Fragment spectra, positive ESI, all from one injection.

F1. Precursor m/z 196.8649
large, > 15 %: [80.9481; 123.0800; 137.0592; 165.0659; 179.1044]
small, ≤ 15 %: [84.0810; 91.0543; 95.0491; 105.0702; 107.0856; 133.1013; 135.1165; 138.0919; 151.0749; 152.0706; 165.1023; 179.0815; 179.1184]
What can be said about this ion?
No confident match or formula. tR 0.7 min.

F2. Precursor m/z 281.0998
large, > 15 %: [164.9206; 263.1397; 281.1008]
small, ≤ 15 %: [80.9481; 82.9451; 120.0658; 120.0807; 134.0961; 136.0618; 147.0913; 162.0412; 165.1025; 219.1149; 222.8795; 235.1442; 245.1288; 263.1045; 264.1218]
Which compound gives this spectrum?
The ion is C12H18NaO6+. Another ion of the same compound would help confirm this. tR 0.7 min.

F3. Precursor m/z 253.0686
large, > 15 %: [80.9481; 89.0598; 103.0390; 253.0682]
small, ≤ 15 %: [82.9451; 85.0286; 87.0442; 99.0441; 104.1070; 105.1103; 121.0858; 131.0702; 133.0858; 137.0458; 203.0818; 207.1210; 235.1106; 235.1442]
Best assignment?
Low-mass fragments fit 137.0458 C5H5N4O+, 133.0858 C6H13O3+, 131.0702 C6H11O3+, 104.1070 C5H14NO+, 103.0390 C4H7O3+, 99.0441 C5H7O2+, 89.0598 C4H9O2+, 87.0442 C4H7O2+, 85.0286 C4H5O2+. Commonly read as 133.0858 (polyethylene glycol unit), 104.1070 (choline), 89.0598 (polyethylene glycol unit), though other structures fit. tR 0.7 min.

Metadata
Source given for the study: environmental samples
Instrument: Q Exactive
Study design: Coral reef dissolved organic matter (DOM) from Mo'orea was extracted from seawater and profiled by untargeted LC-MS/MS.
Setting: coral reef, Mo'orea
Method: Q Exactive LC-MS/MS, PPL extract
Material: seawater DOM (PPL extract)
Data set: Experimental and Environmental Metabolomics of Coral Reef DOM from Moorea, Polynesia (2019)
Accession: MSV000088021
